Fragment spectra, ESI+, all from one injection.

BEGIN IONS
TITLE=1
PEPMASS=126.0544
53.0382 10 C4H5+
54.0335 5 C3H4N+
55.0174 3 C3H3O+
55.0540 2 C4H7+
56.0491 7 C3H6N+
56.9644 8
57.0331 2 C3H5O+
71.0123 7 C3H3O2+
80.0490 6 C5H6N+
81.0330 8 C5H5O+
84.9592 12
98.0596 3 C5H8NO+
108.0437 4 C6H6NO+
126.0543 100 precursor
END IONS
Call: Ion C6H8NO2+, likely [M+H]+ of C6H7NO2; structure open. (p = 0.79). It comes off at 7.5 min. Energy setting: 35.
Ranked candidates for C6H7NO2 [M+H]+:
7-methyl-4H-1,4-oxazepin-5-one, CC1=CC(=O)NC=CO1 9%
2-methyl-4H-1,4-oxazepin-5-one, CC1=CNC(=O)C=CO1 6%
Cc1occc(=O)c1N (in silico) 4%
2-methyl-1,4-oxazepin-6-ol, CC1=CN=CC(O)=CO1 3%
Cc1c(N)occc1=O (in silico) 3%
other 75%

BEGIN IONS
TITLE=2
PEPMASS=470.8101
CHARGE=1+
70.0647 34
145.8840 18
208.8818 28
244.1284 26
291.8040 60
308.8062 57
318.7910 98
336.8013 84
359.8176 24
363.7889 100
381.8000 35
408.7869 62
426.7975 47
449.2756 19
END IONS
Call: Likely inorganic or metal-containing ion. (p = 0.80). It comes off at 7.5 min. Energy setting: 35.

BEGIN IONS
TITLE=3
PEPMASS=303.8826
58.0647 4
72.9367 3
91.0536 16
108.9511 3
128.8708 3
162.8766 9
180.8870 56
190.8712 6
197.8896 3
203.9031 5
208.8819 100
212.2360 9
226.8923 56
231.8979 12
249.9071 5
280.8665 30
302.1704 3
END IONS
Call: Likely inorganic or metal-containing ion. (p = 0.80). It comes off at 7.6 min. Energy setting: 35.

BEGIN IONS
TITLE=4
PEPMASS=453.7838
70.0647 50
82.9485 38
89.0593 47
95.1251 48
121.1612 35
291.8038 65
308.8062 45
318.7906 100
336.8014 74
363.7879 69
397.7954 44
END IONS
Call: Likely inorganic or metal-containing ion. (p = 0.65). It comes off at 7.6 min. Energy setting: 35.

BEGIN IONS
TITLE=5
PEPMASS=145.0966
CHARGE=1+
51.9553 12
62.9286 33
66.0219 12
68.0489 10 C4H6N+
69.0331 16 C4H5O+
86.0595 100 C4H8NO+
87.0436 36 C4H7O2+
87.0629 67
115.1167 12
118.8530 12
132.8444 11
END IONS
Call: Ion C6H13N2O2+, likely [M+H]+ of C6H12N2O2; structure open. (p = 0.82). It comes off at 7.6 min. Energy setting: 35.

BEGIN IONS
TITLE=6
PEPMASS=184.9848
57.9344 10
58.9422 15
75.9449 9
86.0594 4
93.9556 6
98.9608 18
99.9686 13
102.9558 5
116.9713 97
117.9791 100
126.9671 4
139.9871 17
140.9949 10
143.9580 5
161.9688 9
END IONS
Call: Likely inorganic or metal-containing ion. (p = 0.80). It comes off at 7.6 min. Energy setting: 35.

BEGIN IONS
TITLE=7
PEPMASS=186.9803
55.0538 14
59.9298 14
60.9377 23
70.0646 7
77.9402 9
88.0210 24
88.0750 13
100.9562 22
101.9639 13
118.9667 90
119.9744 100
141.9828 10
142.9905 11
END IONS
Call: Likely inorganic or metal-containing ion. (p = 0.80). It comes off at 7.6 min. Energy setting: 35.

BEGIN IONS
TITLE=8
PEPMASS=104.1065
58.0647 21 C3H8N+
60.0804 63 C3H10N+
62.9287 4
63.0703 3
104.1064 100 precursor
END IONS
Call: [M]+ of C5H14NO; best candidate, uncertain: Choline, C[N+](C)(C)CCO. Likely class: Organonitrogen compounds. (p = 0.58). It comes off at 7.6 min. Energy setting: 35.
Ranked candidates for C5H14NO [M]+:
Choline, C[N+](C)(C)CCO 58%
other 42%

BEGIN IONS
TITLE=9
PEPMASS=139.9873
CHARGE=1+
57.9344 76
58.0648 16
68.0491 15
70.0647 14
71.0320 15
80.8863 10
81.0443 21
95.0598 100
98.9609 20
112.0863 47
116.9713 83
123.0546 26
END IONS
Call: Likely inorganic or metal-containing ion. A better scan would help confirm this. (p = 0.78). It comes off at 7.6 min. Energy setting: 35.

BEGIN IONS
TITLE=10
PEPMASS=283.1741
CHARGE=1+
57.0364 5
70.0647 100 C4H8N+
86.0959 17 C5H12N+
94.9935 6
110.8512 6
142.8482 6
161.1181 6
171.1119 6 C8H15N2O2+
183.1483 54 C10H19N2O+
186.0874 8
188.1385 8 C8H18N3O2+
211.1434 9 C11H19N2O2+
219.8762 5
END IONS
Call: Best ion formula, uncertain: C13H23N4O3+. (p = 0.58). It comes off at 7.6 min. Energy setting: 35.

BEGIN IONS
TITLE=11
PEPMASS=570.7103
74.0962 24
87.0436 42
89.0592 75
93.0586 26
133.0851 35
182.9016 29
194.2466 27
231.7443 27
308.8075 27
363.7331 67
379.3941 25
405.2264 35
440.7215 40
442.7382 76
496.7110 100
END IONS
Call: Likely inorganic or metal-containing ion. A better scan would help confirm this. (p = 0.78). It comes off at 7.6 min. Energy setting: 35.

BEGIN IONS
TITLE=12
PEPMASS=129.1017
55.9341 48
72.0804 100 C4H10N+
84.0802 66 C5H10N+
129.1015 87 precursor
END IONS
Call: Ion C6H13N2O+, likely [M+H]+ of C6H12N2O; structure open. (p = 0.81). It comes off at 7.6 min. Energy setting: 35.
Ranked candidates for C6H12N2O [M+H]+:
5-propylimidazolidin-4-one, CCCC1NCNC1=O 8%
2-ethyl-2-methylimidazolidin-4-one, CCC1(C)NCC(=O)N1 4%
other 88%

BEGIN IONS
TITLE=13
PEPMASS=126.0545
53.0382 9 C4H5+
54.0336 3 C3H4N+
55.0539 3 C4H7+
56.0492 5 C3H6N+
56.9644 8
68.9966 2 C3HO2+
70.0647 4 C4H8N+
71.0124 6 C3H3O2+
72.9484 2
80.0490 5 C5H6N+
81.0330 7 C5H5O+
84.9592 12
98.0596 3 C5H8NO+
107.0718 2
108.0437 5 C6H6NO+
112.8822 2
126.0543 100 precursor
END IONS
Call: Ion C6H8NO2+, likely [M+H]+ of C6H7NO2; structure open. (p = 0.76). It comes off at 7.6 min. Energy setting: 35.
Ranked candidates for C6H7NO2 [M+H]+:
2-methyl-4H-1,4-oxazepin-5-one, CC1=CNC(=O)C=CO1 5%
5-hydroxy-2-methyl-3H-pyridin-4-one, CC1=NC=C(O)C(=O)C1 4%
5-hydroxy-6-methyl-3H-pyridin-4-one, CC1=C(O)C(=O)CC=N1 3%
other 88%

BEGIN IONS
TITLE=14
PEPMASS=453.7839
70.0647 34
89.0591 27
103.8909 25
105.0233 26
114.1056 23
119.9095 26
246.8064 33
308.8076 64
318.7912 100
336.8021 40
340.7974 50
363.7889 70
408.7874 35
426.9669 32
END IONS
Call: Likely inorganic or metal-containing ion. (p = 0.65). It comes off at 7.6 min. Energy setting: 35.

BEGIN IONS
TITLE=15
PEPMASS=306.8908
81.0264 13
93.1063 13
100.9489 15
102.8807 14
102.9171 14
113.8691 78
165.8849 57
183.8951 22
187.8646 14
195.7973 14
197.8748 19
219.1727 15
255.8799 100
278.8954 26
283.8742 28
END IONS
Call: Likely inorganic or metal-containing ion. (p = 0.80). It comes off at 7.6 min. Energy setting: 35.

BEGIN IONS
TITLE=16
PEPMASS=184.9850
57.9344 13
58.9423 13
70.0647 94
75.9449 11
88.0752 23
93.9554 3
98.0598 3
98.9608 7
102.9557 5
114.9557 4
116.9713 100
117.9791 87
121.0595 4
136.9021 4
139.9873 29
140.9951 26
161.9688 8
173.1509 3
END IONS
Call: Likely inorganic or metal-containing ion. (p = 0.80). It comes off at 7.6 min. Energy setting: 35.

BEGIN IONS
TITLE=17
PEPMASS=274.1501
59.0600 30 C2H7N2+
70.0647 85 C4H8N+
86.0595 81 C4H8NO+
90.0266 18
130.0858 39 C6H12NO2+
143.0804 20 C6H11N2O2+
163.0430 20
168.0919 20
170.9216 21
172.1067 29 C7H14N3O2+
241.9145 21
274.1500 100 precursor
END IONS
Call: Best ion formula, uncertain: C10H20N5O4+. (p = 0.80). It comes off at 7.6 min. Energy setting: 35.

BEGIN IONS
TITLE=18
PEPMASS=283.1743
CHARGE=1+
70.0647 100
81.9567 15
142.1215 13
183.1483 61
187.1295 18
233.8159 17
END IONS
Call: No annotation. It comes off at 7.6 min. Energy setting: 35.

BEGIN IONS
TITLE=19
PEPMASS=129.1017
50.0026 27 C3N+
70.0646 100 C4H8N+
70.0990 27
110.9829 27
129.1016 60 precursor
END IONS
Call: Ion C6H13N2O+, likely [M+H]+ of C6H12N2O; structure open. (p = 0.88). It comes off at 7.6 min. Energy setting: 35.

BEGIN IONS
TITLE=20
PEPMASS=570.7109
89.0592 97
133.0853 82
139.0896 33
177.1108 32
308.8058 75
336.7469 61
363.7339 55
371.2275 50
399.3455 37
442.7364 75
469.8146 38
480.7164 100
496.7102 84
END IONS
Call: Likely inorganic or metal-containing ion. A better scan would help confirm this. (p = 0.78). It comes off at 7.6 min. Energy setting: 35.

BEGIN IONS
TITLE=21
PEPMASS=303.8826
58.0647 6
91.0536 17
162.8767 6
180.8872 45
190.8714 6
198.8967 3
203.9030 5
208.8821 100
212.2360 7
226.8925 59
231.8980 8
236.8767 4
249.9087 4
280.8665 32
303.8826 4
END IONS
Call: Likely inorganic or metal-containing ion. (p = 0.80). It comes off at 7.7 min. Energy setting: 35.

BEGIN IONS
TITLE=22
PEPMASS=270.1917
67.8808 15
70.0647 100 C4H8N+
74.9719 16
92.8825 15
100.1215 19
112.0751 66 C6H10NO+
114.1018 18 C5H12N3+
128.9718 24
174.1555 16
209.2201 18
232.1404 16
270.1918 89 precursor
END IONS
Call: Ion C12H24N5O2+, likely [M+H]+ of C12H23N5O2; structure open. Likely class: Carboxylic acids and derivatives. A better scan would help confirm this. (p = 0.81). It comes off at 7.7 min. Energy setting: 35.

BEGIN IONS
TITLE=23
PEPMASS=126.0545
53.0382 10 C4H5+
54.0335 3 C3H4N+
55.0539 2 C4H7+
56.0492 6 C3H6N+
56.0505 2
56.9644 6
57.0332 3 C3H5O+
62.9748 2
68.9966 2 C3HO2+
70.0648 3 C4H8N+
71.0123 8 C3H3O2+
80.0490 8 C5H6N+
81.0331 5 C5H5O+
84.9592 11
102.9697 3
108.0439 6 C6H6NO+
109.0278 3 C6H5O2+
126.0543 100 precursor
END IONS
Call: Ion C6H8NO2+, likely [M+H]+ of C6H7NO2; structure open. (p = 0.79). It comes off at 7.7 min. Energy setting: 35.
Ranked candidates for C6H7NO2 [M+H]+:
7-methyl-4H-1,4-oxazepin-5-one, CC1=CC(=O)NC=CO1 9%
2-methyl-4H-1,4-oxazepin-5-one, CC1=CNC(=O)C=CO1 6%
Cc1occc(=O)c1N (in silico) 4%
2-methyl-1,4-oxazepin-6-ol, CC1=CN=CC(O)=CO1 3%
Cc1c(N)occc1=O (in silico) 3%
other 75%

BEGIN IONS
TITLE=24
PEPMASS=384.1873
70.0646 100 C4H8N+
114.0542 7 C5H8NO2+
141.1015 6 C7H13N2O+
142.0491 8 C6H8NO3+
169.0962 5 C8H13N2O2+
171.0756 6 C7H11N2O3+
181.0598 10 C8H9N2O3+
186.1228 14 C8H16N3O2+
199.0705 8 C8H11N2O4+
268.1278 12 C12H18N3O4+
296.1228 60 C13H18N3O5+
339.1655 4 C15H23N4O5+
366.1759 8 C16H24N5O5+
367.1603 10 C16H23N4O6+
END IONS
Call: Ion C16H26N5O6+, likely [M+H]+ of C16H25N5O6; structure open. (p = 0.82). It comes off at 7.7 min. Energy setting: 35.
Ranked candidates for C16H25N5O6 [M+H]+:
CC(NC(=O)C1CCCN1C(=O)CNC(=O)C1CC(O)CN1C=O)C(N)=O (in silico) 19%
other 81%

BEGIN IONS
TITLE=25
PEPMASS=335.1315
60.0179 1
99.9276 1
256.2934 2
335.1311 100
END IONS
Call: Ion formula C13H20N4NaO5+; adduct and structure open. Another ion of the same compound would help confirm this. It comes off at 7.7 min. Energy setting: 35.

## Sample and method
Sample origin: Homo sapiens
MS platform: Obitrap ID-X Tribrid
This injection: method: HILIC, positive ESI, metabolomics; material: tibial bone; time: 2-10 days (fresh, pre-placement); clinical group: deceased body donor; decomposition stage: Fresh
Project: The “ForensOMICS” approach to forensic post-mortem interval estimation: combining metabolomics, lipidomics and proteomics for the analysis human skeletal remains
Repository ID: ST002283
